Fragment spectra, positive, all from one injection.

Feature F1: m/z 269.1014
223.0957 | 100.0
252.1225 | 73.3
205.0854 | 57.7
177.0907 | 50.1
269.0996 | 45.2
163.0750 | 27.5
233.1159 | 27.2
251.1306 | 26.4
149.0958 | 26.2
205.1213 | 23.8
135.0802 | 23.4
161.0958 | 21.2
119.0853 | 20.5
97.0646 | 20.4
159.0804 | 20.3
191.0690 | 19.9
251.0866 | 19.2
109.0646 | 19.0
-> By mass alone: 149.0958 C10H13O+, 135.0802 C9H11O+, 119.0853 C9H11+. Formula: undetermined. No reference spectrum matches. Retention time: 216 s.

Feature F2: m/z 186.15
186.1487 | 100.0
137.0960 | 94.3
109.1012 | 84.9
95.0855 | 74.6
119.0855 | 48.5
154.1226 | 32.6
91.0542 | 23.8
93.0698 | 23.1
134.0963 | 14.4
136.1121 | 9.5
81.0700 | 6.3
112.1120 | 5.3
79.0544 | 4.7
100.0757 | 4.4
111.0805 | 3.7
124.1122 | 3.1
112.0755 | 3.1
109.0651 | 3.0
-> By mass alone: 154.1226 C9H16NO+, 109.1012 C8H13+, 95.0855 C7H11+. Formula: undetermined. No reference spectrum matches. Retention time: 345 s.

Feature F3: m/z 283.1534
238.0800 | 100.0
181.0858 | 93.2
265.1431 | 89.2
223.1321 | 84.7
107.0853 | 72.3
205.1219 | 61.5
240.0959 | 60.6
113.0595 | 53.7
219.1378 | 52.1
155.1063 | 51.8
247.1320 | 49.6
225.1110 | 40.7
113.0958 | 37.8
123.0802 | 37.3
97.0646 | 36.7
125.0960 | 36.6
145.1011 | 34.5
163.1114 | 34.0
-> By mass alone: 155.1063 C9H15O2+, 113.0595 C6H9O2+, 107.0853 C8H11+. Formula: undetermined. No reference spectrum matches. Retention time: 388 s.

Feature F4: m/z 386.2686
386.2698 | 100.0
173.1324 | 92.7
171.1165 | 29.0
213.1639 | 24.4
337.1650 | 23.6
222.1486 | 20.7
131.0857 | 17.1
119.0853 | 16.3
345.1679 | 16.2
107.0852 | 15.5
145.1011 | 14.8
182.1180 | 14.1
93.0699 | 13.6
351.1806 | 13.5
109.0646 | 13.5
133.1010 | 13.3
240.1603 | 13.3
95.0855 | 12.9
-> By mass alone: 173.1324 C13H17+, 171.1165 C13H15+, 131.0857 C10H11+. Formula: undetermined. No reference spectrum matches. Retention time: 483 s.

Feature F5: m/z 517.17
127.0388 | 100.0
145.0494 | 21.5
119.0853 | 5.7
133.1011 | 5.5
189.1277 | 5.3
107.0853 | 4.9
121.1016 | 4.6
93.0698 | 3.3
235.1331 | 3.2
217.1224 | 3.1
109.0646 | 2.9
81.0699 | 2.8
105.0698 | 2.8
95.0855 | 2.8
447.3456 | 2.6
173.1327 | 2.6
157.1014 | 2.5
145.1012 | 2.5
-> By mass alone: 127.0388 C6H7O3+, 119.0853 C9H11+. Formula: undetermined. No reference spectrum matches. Retention time: 504 s.

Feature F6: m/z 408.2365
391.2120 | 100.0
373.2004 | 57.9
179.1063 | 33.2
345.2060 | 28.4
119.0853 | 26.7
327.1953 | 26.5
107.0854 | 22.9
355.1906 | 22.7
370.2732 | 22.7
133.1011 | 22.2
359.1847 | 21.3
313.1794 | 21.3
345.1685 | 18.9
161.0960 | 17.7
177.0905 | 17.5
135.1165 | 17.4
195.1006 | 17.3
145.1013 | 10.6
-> By mass alone: 135.1165 C10H15+, 119.0853 C9H11+, 107.0854 C8H11+. Formula: undetermined. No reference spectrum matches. Retention time: 525 s.

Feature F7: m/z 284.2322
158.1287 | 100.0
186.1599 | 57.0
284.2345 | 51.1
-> By mass alone: 158.1287 C7H16N3O+. Formula: undetermined. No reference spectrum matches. Retention time: 528 s.

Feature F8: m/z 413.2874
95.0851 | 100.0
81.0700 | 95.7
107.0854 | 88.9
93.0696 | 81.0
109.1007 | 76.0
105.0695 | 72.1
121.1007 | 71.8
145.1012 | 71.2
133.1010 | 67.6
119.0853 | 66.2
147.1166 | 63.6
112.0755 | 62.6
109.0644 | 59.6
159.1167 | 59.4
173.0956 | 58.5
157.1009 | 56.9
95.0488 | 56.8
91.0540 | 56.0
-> Tentative composition C26H38NO3+. The selected precursor is its M+1 isotope peak. (p = 0.68). Retention time: 577 s.
